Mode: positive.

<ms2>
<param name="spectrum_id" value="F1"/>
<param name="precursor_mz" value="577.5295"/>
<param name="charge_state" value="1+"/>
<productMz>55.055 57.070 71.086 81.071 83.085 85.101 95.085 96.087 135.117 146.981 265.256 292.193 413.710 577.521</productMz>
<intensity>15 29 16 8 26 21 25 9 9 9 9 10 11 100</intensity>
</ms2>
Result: Candidate ion formulas, none certain: C36H69N2O3+, score 0.29. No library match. Retention 954 s.

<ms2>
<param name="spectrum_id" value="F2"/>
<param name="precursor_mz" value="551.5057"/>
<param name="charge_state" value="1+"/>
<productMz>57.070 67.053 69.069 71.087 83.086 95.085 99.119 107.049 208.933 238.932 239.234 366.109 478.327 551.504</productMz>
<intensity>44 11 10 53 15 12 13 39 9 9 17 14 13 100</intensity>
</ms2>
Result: No confident formula. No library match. Retention 955 s.

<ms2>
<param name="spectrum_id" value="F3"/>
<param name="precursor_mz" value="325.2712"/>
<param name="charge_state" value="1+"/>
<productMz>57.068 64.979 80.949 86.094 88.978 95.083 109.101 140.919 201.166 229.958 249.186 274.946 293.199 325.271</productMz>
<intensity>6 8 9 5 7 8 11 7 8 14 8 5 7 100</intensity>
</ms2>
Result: No confident formula. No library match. Retention 958 s.

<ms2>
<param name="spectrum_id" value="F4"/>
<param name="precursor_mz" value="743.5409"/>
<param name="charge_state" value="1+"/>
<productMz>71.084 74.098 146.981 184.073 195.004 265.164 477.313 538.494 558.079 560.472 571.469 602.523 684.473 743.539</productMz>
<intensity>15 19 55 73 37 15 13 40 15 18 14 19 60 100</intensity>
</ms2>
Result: Precursor loses C3H9N to 684.473, C2H8NO4P to 602.523. No confident formula. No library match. Retention 978 s.

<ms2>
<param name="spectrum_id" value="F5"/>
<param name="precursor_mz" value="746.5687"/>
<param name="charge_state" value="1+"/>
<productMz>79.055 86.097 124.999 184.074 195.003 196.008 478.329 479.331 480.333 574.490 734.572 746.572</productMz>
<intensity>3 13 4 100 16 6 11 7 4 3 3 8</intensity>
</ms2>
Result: Ion C41H81NO8P+, likely [M+H]+ of C41H80NO8P; structure open. Likely class: Glycerophospholipids. Retention 981 s.
Peaks: 746.572 C41H81NO8P+ (precursor); 478.329 C24H49NO6P+; 184.074 C5H15NO4P+; 86.097 C5H12N+

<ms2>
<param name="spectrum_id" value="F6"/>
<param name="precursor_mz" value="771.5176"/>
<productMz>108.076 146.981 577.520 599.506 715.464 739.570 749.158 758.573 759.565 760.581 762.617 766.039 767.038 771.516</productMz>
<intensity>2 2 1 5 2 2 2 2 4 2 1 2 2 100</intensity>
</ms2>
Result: Ion C42H76O10P+, likely [M+H]+ of C42H75O10P; structure open. Retention 993 s.

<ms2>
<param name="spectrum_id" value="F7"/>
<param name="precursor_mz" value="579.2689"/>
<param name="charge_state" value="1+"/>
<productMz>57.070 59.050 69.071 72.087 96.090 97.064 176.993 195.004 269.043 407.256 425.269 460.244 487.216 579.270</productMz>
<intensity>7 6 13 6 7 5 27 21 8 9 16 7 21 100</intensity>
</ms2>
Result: No confident formula. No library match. Retention 1000 s.

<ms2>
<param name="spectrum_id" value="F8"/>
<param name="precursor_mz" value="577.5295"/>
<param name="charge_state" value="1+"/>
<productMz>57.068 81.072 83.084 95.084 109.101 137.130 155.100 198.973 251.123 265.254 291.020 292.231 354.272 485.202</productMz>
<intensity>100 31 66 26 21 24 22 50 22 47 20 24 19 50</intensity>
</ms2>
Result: No confident formula. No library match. Retention 1004 s.

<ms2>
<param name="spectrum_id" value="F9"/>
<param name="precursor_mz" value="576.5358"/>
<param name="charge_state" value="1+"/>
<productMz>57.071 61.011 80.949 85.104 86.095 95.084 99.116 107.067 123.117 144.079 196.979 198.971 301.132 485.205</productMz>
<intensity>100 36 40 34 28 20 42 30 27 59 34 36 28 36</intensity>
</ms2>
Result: Candidate ion formulas, none certain: C37H70NO3+, score 0.21. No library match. Retention 1007 s.

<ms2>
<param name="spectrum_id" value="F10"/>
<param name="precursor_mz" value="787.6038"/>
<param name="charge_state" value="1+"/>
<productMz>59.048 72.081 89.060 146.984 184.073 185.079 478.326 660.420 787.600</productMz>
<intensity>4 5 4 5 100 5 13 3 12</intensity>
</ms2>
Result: Best ion formula, uncertain: C43H84N2O8P+. Retention 1009 s.
Peaks: 787.600 C43H84N2O8P+ (precursor); 184.073 C5H15NO4P+; 146.984 C4H4O4P+; 72.081 C4H10N+

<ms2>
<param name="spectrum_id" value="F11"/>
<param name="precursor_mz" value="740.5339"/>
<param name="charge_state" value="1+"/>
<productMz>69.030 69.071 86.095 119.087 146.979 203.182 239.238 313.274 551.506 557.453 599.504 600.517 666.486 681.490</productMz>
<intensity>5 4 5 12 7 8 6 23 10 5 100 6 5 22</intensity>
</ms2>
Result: Best ion formula, uncertain: C41H74NO10+. The call may need more than this one scan. Retention 1009 s.
Peaks: 681.490 C39H69O9+ (C2H5NO lost); 600.517 C35H70NO6+; 599.504 C39H67O4+; 557.453 C36H61O4+; 551.506 C35H67O4+; 313.274 C19H37O3+; 239.238 C16H31O+; 203.182 C15H23+; 119.087 C9H11+; 69.071 C5H9+

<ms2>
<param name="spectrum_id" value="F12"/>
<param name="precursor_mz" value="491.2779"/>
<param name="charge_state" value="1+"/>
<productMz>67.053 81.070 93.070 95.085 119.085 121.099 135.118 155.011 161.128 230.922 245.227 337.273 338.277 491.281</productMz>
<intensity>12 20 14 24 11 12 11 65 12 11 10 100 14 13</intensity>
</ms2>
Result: Tentatively the lipid PA 21:2 (C24H43O8P, [M+H]+). Retention 1013 s.
Peaks: 491.281 C24H44O8P+ (precursor); 337.273 C21H37O3+; 245.227 C18H29+; 155.011 C3H8O5P+; 135.118 C10H15+; 119.085 C9H11+; 95.085 C7H11+; 93.070 C7H9+; 81.070 C6H9+; 67.053 C5H7+

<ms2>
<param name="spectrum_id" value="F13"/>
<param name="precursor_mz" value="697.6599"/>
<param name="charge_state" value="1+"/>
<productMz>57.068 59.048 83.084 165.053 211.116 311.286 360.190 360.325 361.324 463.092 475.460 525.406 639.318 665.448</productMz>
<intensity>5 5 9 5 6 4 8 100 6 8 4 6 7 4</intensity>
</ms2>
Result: No confident formula. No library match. Retention 1029 s.

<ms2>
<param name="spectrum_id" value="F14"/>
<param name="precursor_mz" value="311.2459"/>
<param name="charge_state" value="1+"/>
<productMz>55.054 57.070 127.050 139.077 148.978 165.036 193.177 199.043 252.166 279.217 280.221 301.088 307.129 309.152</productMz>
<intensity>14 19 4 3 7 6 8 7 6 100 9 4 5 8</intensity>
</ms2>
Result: Candidate ion formulas, none certain: C16H31N4O2+, score 0.11. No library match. Retention 1039 s.

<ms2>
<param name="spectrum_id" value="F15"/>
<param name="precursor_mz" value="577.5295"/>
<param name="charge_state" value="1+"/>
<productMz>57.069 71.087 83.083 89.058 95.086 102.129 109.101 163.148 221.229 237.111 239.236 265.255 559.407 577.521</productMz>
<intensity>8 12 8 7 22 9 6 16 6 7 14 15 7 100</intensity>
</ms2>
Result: Candidate ion formulas, none certain: C36H69N2O3+, score 0.31. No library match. Retention 1040 s.

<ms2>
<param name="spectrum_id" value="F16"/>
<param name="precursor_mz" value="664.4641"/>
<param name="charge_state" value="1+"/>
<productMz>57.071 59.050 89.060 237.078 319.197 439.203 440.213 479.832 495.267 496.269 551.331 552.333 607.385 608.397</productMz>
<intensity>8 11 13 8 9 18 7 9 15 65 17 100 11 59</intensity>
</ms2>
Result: Precursor loses C4H8 to 608.397. No confident formula. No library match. Retention 1045 s.

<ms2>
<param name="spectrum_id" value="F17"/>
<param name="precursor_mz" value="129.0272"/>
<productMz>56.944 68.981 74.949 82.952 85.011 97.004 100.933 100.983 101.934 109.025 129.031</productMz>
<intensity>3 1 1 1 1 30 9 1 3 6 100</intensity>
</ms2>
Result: Likely inorganic or metal-containing ion. A better scan would help confirm this. Retention 1072 s.

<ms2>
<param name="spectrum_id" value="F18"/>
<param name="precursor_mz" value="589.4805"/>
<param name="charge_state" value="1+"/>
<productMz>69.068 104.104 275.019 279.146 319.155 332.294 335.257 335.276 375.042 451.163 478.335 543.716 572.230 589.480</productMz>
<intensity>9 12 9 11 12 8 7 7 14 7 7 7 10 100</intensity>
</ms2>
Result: No confident formula. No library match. Retention 1080 s.

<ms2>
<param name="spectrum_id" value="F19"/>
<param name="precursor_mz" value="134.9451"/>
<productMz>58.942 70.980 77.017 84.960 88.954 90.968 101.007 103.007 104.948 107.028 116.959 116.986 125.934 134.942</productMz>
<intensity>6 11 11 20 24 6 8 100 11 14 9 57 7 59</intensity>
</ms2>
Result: Likely inorganic or metal-containing ion. Retention 1112 s.

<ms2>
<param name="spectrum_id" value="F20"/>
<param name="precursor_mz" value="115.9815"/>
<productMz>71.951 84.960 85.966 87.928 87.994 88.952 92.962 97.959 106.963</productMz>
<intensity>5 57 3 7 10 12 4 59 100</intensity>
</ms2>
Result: Likely inorganic or metal-containing ion. Retention 1167 s.

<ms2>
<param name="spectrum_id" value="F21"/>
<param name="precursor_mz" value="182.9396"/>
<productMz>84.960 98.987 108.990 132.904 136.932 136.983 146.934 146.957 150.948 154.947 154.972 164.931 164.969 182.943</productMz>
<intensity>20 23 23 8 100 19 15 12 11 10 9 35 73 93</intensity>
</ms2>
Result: Likely inorganic or metal-containing ion. Retention 1178 s.

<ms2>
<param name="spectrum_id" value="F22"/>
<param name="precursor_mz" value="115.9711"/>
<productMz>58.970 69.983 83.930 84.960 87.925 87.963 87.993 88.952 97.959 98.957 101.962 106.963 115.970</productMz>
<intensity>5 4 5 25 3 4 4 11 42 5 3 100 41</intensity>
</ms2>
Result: Likely inorganic or metal-containing ion. Retention 1214 s.

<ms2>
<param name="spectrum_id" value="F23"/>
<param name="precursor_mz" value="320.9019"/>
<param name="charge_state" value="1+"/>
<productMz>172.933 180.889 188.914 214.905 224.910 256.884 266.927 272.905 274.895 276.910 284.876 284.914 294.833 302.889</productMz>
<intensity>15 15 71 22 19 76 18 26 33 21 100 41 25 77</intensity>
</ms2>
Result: Precursor loses CH2O2 to 274.895, CH2O2 + H2O to 256.884. No confident formula. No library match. Retention 1264 s.

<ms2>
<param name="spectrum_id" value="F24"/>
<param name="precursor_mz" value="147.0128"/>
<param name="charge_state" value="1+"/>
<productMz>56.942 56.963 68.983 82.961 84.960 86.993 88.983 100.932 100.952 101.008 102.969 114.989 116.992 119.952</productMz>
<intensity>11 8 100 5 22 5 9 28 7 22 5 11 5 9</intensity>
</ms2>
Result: Likely inorganic or metal-containing ion. Retention 1369 s.

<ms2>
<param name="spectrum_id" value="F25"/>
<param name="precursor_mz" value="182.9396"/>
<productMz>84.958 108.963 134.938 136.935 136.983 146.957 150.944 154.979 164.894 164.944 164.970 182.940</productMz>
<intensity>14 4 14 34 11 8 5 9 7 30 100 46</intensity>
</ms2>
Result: Likely inorganic or metal-containing ion. Retention 1373 s.

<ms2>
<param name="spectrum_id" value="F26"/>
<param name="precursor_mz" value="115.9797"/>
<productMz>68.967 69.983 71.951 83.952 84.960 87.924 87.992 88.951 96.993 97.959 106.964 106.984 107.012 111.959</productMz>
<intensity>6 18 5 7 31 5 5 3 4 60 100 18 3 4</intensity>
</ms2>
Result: Likely inorganic or metal-containing ion. Retention 1396 s.

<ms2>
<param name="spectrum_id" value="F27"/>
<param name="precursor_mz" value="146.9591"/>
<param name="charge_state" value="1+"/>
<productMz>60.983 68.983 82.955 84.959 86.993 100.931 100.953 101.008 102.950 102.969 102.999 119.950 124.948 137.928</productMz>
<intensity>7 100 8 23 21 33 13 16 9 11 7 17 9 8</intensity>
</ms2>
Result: Precursor loses CO2 to 102.969, CH2O2 to 100.953. No confident formula. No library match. Retention 1474 s.

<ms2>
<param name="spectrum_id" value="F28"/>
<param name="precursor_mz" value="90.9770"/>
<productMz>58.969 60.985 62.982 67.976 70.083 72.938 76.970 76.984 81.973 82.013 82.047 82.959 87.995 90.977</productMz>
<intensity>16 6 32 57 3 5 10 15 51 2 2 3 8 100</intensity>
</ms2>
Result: Likely inorganic or metal-containing ion. Retention 1477 s.

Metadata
MS platform: 6545 Q-TOF LC/MS
This injection: run type: blank
Dataset: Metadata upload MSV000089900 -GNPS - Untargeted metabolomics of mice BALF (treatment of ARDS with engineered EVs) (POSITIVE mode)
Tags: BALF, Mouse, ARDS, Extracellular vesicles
